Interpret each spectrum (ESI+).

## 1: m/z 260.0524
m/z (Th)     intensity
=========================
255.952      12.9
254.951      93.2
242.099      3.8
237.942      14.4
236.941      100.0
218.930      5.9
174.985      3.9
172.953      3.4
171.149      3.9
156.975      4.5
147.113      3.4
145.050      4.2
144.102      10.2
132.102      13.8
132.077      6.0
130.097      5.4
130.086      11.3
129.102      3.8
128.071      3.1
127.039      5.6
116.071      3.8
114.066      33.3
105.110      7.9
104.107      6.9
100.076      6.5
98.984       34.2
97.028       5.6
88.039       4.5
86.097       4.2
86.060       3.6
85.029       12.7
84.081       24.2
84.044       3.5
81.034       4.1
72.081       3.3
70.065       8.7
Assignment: Ion formula probably C8H15KNO6+. Another ion of the same compound would help confirm this. Some main peaks are unassigned, so the spectrum may be mixed. Retention 0.3 min.

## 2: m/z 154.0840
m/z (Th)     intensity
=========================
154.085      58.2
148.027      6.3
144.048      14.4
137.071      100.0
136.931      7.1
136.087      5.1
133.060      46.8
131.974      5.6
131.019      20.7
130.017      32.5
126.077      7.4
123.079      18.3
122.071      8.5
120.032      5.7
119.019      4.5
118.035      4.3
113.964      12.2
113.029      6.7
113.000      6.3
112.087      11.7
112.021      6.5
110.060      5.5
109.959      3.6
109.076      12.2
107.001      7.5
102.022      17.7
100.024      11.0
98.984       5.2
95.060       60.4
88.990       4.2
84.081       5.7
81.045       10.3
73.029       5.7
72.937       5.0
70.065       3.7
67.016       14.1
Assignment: Ion formula probably C6H13NNaO2+. The call may need more than this one scan. Some main peaks are unassigned, so the spectrum may be mixed. Retention 0.3 min.

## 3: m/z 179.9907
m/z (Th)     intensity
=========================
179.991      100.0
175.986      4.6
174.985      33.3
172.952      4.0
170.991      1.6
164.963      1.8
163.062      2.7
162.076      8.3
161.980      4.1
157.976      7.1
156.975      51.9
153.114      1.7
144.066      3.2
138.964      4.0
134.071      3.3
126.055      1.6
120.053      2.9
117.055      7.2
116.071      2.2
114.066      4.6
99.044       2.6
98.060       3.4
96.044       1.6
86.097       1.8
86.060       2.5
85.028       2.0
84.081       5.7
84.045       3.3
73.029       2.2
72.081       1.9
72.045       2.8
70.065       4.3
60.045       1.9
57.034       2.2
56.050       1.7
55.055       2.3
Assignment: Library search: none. Formula: undetermined. Retention 0.3 min.

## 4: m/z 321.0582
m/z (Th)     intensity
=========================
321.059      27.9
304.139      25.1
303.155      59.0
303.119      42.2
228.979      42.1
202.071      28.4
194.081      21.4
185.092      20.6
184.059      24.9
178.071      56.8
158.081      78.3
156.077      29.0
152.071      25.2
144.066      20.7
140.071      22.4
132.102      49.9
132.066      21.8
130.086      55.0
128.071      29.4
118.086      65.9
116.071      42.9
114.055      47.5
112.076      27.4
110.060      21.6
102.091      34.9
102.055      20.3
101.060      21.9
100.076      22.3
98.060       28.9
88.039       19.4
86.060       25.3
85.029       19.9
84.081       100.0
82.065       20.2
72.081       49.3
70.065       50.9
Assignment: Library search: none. Formula: undetermined. By mass alone: 158.081 C7H12NO3+, 144.066 C6H10NO3+, 140.071 C7H10NO2+, 132.066 C5H10NO3+, 130.086 C6H12NO2+, 118.086 C5H12NO2+, 116.071 C5H10NO2+, 114.055 C5H8NO2+, 112.076 C6H10NO+, 102.055 C4H8NO2+, 101.060 C5H9O2+, 100.076 C5H10NO+, 98.060 C5H8NO+, 88.039 C3H6NO2+, 86.060 C4H8NO+, 85.029 C4H5O2+, 84.081 C5H10N+, 82.065 C5H8N+, 72.081 C4H10N+, 70.065 C4H8N+. Possible markers: 84.081 (lysine or pipecolate immonium), 70.065 (proline immonium). Retention 0.3 min.

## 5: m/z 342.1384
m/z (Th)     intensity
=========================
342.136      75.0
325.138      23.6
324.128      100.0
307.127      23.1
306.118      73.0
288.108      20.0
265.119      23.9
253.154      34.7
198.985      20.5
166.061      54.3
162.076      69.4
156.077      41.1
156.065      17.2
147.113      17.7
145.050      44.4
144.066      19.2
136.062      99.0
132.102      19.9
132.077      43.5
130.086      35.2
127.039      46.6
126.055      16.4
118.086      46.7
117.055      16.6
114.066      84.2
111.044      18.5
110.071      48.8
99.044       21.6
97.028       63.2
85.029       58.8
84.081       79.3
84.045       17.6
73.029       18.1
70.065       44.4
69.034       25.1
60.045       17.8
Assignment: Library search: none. Formula: undetermined. Precursor loses H2O to 324.128, 2 H2O to 306.118, 3 H2O to 288.108, C6H12O6 to 162.076. By mass alone: 147.113 C6H15N2O2+, 144.066 C6H10NO3+, 132.102 C6H14NO2+, 130.086 C6H12NO2+, 127.039 C6H7O3+, 126.055 C6H8NO2+, 118.086 C5H12NO2+, 117.055 C5H9O3+, 111.044 C6H7O2+, 110.071 C5H8N3+, 97.028 C5H5O2+, 85.029 C4H5O2+, 84.081 C5H10N+, 84.045 C4H6NO+, 73.029 C3H5O2+, 70.065 C4H8N+, 69.034 C4H5O+, 60.045 C2H6NO+. Possible markers: 110.071 (histidine immonium), 84.081 (lysine or pipecolate immonium), 84.045 (glutamate or glutamine fragment). Retention 0.3 min.

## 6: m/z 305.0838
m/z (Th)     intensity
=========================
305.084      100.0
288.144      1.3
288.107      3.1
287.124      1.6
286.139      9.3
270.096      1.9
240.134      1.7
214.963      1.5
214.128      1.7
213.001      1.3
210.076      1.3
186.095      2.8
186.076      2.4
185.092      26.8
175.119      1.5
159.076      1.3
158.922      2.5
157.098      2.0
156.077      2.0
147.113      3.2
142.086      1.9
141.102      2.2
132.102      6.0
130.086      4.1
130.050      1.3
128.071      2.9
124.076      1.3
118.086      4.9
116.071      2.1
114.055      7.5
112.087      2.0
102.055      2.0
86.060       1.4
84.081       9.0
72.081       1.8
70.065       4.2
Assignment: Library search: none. Formula: undetermined. By mass alone: 159.076 C6H11N2O3+, 156.077 C6H10N3O2+, 130.086 C6H12NO2+, 118.086 C5H12NO2+, 116.071 C5H10NO2+, 114.055 C5H8NO2+, 102.055 C4H8NO2+, 86.060 C4H8NO+, 84.081 C5H10N+, 72.081 C4H10N+, 70.065 C4H8N+. Possible markers: 84.081 (lysine or pipecolate immonium), 70.065 (proline immonium). Retention 0.3 min.

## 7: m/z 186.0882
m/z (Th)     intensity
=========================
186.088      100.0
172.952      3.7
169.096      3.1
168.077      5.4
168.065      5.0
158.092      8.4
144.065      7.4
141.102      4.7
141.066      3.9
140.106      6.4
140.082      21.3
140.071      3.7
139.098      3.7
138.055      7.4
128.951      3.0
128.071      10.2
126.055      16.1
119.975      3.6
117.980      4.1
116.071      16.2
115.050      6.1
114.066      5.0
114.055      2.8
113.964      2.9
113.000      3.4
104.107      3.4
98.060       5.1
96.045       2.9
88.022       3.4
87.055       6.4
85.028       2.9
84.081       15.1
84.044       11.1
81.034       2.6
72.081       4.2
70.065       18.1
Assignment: Likely formula C7H11N3O3 ([M+H]+, ion C7H12N3O3+). Retention 0.3 min.
Annotated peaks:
70.065: C4H8N+ loss of C3H4N2O3
72.081: C4H10N+ loss of C3H2N2O3
81.034: C5H5O+ loss of C2H7N3O2
84.044: C4H6NO+ loss of C3H6N2O2
84.081: C5H10N+ loss of C2H2N2O3
85.028: C4H5O2+ loss of C3H7N3O
87.055: C3H7N2O+ loss of C4H5NO2
96.045: C5H6NO+ loss of C2H6N2O2
98.060: C5H8NO+ loss of C2H4N2O2
114.055: C5H8NO2+ loss of C2H4N2O
114.066: C4H8N3O+ loss of C3H4O2
115.050: C4H7N2O2+ loss of C3H5NO
116.071: C5H10NO2+ loss of C2H2N2O
126.055: C6H8NO2+ loss of CH4N2O
128.071: C6H10NO2+ loss of CH2N2O
140.082: C6H10N3O+ loss of CH2O2
141.066: C6H9N2O2+ loss of CH3NO
144.065: C6H10NO3+ loss of CH2N2
158.092: C6H12N3O2+ loss of CO
168.077: C7H10N3O2+ loss of H2O
186.088: C7H12N3O3+ (precursor)

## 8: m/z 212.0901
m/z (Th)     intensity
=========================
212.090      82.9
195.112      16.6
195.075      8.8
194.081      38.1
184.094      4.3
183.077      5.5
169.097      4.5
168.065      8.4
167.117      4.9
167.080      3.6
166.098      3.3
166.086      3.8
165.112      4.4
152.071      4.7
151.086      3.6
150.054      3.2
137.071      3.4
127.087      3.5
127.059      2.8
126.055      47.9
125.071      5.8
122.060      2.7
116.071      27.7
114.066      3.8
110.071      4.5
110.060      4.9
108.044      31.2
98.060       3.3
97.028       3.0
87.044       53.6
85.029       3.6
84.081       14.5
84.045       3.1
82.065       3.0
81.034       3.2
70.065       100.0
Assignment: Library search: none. Formula: undetermined. By mass alone: 116.071 C5H10NO2+, 108.044 C6H6NO+, 87.044 C4H7O2+, 84.081 C5H10N+, 70.065 C4H8N+. Possible markers: 70.065 (proline immonium). Retention 0.4 min.

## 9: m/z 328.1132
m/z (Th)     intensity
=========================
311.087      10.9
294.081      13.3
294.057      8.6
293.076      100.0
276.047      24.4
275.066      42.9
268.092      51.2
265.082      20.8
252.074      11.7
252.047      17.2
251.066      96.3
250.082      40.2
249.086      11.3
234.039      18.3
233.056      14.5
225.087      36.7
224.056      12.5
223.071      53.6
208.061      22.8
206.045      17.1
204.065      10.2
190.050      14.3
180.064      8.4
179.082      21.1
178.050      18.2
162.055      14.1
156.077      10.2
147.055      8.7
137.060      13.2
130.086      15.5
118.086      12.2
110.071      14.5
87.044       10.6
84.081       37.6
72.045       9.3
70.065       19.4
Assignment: Reads as metal adduct ion. Retention 0.4 min.

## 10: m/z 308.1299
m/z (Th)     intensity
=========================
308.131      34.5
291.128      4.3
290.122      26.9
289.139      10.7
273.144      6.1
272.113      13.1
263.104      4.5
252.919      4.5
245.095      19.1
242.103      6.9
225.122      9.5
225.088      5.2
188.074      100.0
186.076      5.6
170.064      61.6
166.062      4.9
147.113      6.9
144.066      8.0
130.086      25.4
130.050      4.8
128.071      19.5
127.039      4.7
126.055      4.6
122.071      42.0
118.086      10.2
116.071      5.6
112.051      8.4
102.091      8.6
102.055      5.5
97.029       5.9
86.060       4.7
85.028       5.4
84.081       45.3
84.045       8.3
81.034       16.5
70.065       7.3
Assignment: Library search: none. Formula: undetermined. By mass alone: 144.066 C6H10NO3+, 128.071 C6H10NO2+, 118.086 C5H12NO2+, 116.071 C5H10NO2+, 102.091 C5H12NO+, 102.055 C4H8NO2+, 97.029 C5H5O2+, 85.028 C4H5O2+, 84.081 C5H10N+, 84.045 C4H6NO+, 81.034 C5H5O+, 70.065 C4H8N+. Possible markers: 84.081 (lysine or pipecolate immonium). Retention 0.3 min.

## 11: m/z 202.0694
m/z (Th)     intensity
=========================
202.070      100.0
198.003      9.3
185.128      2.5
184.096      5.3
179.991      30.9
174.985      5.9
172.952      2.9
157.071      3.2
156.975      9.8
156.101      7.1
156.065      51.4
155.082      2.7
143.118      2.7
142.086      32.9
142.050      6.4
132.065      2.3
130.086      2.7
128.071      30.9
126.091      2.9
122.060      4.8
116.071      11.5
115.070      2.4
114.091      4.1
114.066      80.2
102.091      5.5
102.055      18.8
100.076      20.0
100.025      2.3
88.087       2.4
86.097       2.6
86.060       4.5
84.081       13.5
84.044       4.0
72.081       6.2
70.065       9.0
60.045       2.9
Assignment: Likely formula C8H11NO5 ([M+H]+, ion C8H12NO5+). Retention 0.3 min.
Annotated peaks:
70.065: C4H8N+ loss of C4H4O5
72.081: C4H10N+ loss of C4H2O5
84.044: C4H6NO+ loss of C4H6O4
84.081: C5H10N+ loss of C3H2O5
86.060: C4H8NO+ loss of C4H4O4
100.076: C5H10NO+ loss of C3H2O4
102.055: C4H8NO2+ loss of C4H4O3
102.091: C5H12NO+ loss of C3O4
114.091: C6H12NO+ loss of C2O4
122.060: C7H8NO+ loss of CH4O4
128.071: C6H10NO2+ loss of C2H2O3
142.050: C6H8NO3+ loss of C2H4O2
156.065: C7H10NO3+ loss of CH2O2
202.070: C8H12NO5+ (precursor)

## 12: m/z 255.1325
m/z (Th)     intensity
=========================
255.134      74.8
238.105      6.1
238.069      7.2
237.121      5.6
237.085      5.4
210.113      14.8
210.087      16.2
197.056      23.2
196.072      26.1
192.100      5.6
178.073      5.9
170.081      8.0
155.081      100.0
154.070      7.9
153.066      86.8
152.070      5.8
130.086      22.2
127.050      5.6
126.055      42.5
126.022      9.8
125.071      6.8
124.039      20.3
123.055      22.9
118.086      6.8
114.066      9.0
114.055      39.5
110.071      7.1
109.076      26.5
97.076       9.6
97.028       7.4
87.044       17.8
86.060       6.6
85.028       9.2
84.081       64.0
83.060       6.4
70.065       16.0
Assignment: Likely formula C12H18N2O4 ([M+H]+, ion C12H19N2O4+). Retention 0.4 min.
Chance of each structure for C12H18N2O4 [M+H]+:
23% Pyridosine, Cc1cc(=O)c(O)cn1CCCCC(N)C(=O)O
6% Furosine, NC(CCCCNCC(=O)c1ccco1)C(=O)O
71% none of these
Annotated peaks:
70.065: C4H8N+ loss of C8H11NO4
83.060: C4H7N2+ loss of C8H12O4
84.081: C5H10N+ loss of C7H9NO4
85.028: C4H5O2+ loss of C8H14N2O2
86.060: C4H8NO+ loss of C8H11NO3
87.044: C4H7O2+ loss of C8H12N2O2
97.028: C5H5O2+ loss of C7H14N2O2
97.076: C5H9N2+ loss of C7H10O4
109.076: C6H9N2+ loss of C6H10O4
114.055: C5H8NO2+ loss of C7H11NO2
118.086: C5H12NO2+ loss of C7H7NO2
123.055: C6H7N2O+ loss of C6H12O3
124.039: C6H6NO2+ loss of C6H13NO2
125.071: C6H9N2O+ loss of C6H10O3
126.055: C6H8NO2+ loss of C6H11NO2
127.050: C5H7N2O2+ loss of C7H12O2
130.086: C6H12NO2+ loss of C6H7NO2
152.070: C8H10NO2+ loss of C4H9NO2
153.066: C7H9N2O2+ loss of C5H10O2
155.081: C7H11N2O2+ loss of C5H8O2
170.081: C8H12NO3+ loss of C4H7NO
196.072: C10H12O4+•
197.056: C8H9N2O4+ loss of C4H10
210.113: C11H16NO3+ loss of CH3NO
255.134: C12H19N2O4+ (precursor)

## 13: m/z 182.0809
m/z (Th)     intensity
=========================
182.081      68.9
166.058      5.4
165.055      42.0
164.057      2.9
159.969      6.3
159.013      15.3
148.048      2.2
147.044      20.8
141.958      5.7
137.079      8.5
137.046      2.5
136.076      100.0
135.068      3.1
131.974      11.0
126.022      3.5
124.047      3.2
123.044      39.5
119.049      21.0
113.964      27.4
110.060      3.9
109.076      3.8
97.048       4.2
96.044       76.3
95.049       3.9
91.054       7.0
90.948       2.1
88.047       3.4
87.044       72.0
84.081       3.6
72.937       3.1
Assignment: Tentatively Tyrosine, NC(Cc1ccc(O)cc1)C(=O)O (C9H11NO3, [M+H]+). Retention 0.4 min.
Chance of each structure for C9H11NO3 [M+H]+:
68% Tyrosine, NC(Cc1ccc(O)cc1)C(=O)O
32% none of these
Annotated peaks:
87.044: C4H7O2+ loss of C5H5NO
91.054: C7H7+ loss of C2H5NO3
96.044: C5H6NO+ loss of C4H6O2
119.049: C8H7O+ loss of CH5NO2
123.044: C7H7O2+ loss of C2H5NO
136.076: C8H10NO+ loss of CH2O2
147.044: C9H7O2+ loss of H2O + NH3
165.055: C9H9O3+ loss of NH3
182.081: C9H12NO3+ (precursor)

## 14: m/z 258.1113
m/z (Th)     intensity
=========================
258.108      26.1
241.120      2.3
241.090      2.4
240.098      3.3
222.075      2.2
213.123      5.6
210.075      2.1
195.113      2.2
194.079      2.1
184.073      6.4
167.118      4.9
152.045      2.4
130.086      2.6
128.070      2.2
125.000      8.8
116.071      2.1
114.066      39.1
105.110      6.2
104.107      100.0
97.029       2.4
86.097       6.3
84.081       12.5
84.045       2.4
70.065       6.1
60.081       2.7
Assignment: Ion formula probably C8H21NO6P+. A better scan would help confirm this. Retention 0.3 min.
Annotated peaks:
70.065: C4H8N+ loss of C4H13O6P
84.081: C5H10N+ loss of C3H11O6P
86.097: C5H12N+ loss of C3H9O6P
104.107: C5H14NO+ loss of C3H7O5P
125.000: C2H6O4P+ loss of C6H15NO2
184.073: C5H15NO4P+ loss of C3H6O2
258.108: C8H21NO6P+ (precursor)

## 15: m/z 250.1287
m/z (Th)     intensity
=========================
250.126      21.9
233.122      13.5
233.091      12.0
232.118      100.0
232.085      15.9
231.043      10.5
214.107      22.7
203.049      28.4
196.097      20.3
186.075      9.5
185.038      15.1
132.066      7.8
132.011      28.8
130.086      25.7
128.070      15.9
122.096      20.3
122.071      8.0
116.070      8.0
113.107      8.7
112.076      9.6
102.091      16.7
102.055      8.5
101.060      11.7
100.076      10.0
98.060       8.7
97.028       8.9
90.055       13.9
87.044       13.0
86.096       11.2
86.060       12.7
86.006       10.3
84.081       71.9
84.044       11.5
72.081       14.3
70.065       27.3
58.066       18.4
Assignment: Likely formula C10H19NO6 ([M+H]+, ion C10H20NO6+). Retention 0.4 min.
Annotated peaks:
58.066: C3H8N+ loss of C7H12O6
70.065: C4H8N+ loss of C6H12O6
72.081: C4H10N+ loss of C6H10O6
84.044: C4H6NO+ loss of C6H14O5
84.081: C5H10N+ loss of C5H10O6
86.060: C4H8NO+ loss of C6H12O5
86.096: C5H12N+ loss of C5H8O6
87.044: C4H7O2+ loss of C6H13NO4
90.055: C3H8NO2+ loss of C7H12O4
97.028: C5H5O2+ loss of C5H15NO4
98.060: C5H8NO+ loss of C5H12O5
100.076: C5H10NO+ loss of C5H10O5
101.060: C5H9O2+ loss of C5H11NO4
102.055: C4H8NO2+ loss of C6H12O4
102.091: C5H12NO+ loss of C5H8O5
112.076: C6H10NO+ loss of C4H10O5
116.070: C5H10NO2+ loss of C5H10O4
122.096: C8H12N+ loss of C2H8O6
128.070: C6H10NO2+ loss of C4H10O4
130.086: C6H12NO2+ loss of C4H8O4
132.066: C5H10NO3+ loss of C5H10O3
186.075: C8H12NO4+ loss of C2H8O2
196.097: C10H14NO3+ loss of 3 H2O
214.107: C10H16NO4+ loss of 2 H2O
232.118: C10H18NO5+ loss of H2O
250.126: C10H20NO6+ (precursor)

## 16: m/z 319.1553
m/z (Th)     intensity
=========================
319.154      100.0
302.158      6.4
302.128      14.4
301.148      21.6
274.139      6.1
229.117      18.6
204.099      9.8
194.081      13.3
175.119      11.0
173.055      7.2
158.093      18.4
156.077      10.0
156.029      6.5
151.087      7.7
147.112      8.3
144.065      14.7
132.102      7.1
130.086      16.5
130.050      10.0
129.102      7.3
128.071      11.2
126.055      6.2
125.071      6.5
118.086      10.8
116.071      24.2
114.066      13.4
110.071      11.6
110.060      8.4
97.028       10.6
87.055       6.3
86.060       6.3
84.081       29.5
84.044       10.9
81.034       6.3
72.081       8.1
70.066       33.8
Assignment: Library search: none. Ranked ion formulas (unconfirmed): C11H23N6O3S+ (90% of fragment height). Precursor loses NH3 to 302.128. By mass alone: 151.087 C8H11N2O+, 130.050 C5H8NO3+, 118.086 C5H12NO2+, 116.071 C5H10NO2+, 114.066 C4H8N3O+, 110.060 C6H8NO+, 87.055 C3H7N2O+, 86.060 C4H8NO+, 84.081 C5H10N+, 84.044 C4H6NO+, 81.034 C5H5O+, 72.081 C4H10N+, 70.066 C4H8N+. Possible markers: 84.081 (lysine or pipecolate immonium), 84.044 (glutamate or glutamine fragment), 70.066 (proline immonium). Retention 0.3 min.

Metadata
Organism: Mus musculus
MS platform: Q Exactive
Study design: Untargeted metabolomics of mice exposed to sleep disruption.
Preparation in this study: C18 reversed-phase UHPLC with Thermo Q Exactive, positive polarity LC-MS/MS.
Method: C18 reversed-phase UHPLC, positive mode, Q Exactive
Strain: C57BL/6N
Treatment: sleep disruption (group not specified)
Study: ONR MouseStudy
Tags: Sleep disruption
